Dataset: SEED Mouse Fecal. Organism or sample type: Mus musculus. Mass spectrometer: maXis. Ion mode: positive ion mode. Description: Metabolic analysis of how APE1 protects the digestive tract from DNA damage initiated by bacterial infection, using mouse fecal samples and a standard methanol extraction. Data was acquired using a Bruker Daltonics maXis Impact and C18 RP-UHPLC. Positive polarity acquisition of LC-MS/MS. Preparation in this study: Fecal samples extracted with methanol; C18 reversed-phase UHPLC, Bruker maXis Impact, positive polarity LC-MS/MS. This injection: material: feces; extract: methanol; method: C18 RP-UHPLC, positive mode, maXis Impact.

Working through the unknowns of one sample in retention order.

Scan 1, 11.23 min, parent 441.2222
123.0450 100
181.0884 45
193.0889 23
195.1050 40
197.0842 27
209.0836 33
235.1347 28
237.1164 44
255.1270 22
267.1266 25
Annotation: Formula candidates: C25H33N2O3S+ (score 0.09, explains 96%).

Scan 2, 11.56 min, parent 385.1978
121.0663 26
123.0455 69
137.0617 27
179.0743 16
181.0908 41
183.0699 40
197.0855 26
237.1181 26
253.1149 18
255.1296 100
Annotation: Formula candidates: C22H29N2O2S+ (score 0.10, explains 96%).

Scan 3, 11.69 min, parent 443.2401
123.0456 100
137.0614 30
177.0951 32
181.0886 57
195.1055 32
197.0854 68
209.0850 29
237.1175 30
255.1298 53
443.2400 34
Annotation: Formula candidates: C25H35N2O3S+ (score 0.08, explains 100%).

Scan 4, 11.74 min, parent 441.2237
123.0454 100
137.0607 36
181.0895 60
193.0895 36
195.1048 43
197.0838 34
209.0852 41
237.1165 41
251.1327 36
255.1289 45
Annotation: Formula candidates: C25H33N2O3S+ (score 0.09, explains 96%).

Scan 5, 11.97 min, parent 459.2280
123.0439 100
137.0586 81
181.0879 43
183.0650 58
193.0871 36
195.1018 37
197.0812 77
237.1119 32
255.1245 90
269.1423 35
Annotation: Formula candidates: C22H35O10+ (score 0.12, explains 87%).

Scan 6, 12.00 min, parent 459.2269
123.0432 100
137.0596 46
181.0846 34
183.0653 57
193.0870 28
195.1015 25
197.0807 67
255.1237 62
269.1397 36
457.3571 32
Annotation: Best ion formula, uncertain: C20H36NaO10+. This ion alone may not settle the call.
Annotated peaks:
- 193.0870: C11H13O3+

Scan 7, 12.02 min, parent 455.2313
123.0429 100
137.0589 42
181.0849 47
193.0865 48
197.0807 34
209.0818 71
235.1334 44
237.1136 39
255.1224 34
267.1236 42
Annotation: Best ion formula, uncertain: C21H36NaO9+. A better scan would help confirm this.
Annotated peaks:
- 209.0818: C11H13O4+
- 237.1136: C13H17O4+

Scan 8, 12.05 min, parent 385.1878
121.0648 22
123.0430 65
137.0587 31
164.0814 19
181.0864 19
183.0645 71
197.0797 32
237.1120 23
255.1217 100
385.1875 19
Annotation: Best ion formula, uncertain: C17H30NaO8+.
Annotated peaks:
- 121.0648: C8H9O+
- 181.0864: C10H13O3+
- 237.1120: C11H18NaO4+
- 385.1875: C17H30NaO8+ (precursor)

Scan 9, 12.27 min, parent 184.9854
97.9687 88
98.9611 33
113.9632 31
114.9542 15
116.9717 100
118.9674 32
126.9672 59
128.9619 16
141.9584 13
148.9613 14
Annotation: Reads as inorganic or metal-containing ion.

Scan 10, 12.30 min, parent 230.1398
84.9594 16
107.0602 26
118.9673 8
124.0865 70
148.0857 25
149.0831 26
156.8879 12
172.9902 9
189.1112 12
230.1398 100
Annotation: Best ion formula, uncertain: C12H16N5+.
Annotated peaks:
- 107.0602: C6H7N2+
- 124.0865: C6H10N3+
- 148.0857: C8H10N3+
- 149.0831: C7H9N4+
- 230.1398: C12H16N5+ (precursor)

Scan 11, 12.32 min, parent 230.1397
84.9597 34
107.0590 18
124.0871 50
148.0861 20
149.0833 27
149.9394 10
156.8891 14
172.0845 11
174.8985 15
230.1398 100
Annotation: Best ion formula, uncertain: C12H16N5+. A better scan would help confirm this.

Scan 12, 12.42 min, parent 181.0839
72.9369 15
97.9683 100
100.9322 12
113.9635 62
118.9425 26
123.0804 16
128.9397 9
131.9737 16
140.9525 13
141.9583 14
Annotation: Reads as inorganic or metal-containing ion.
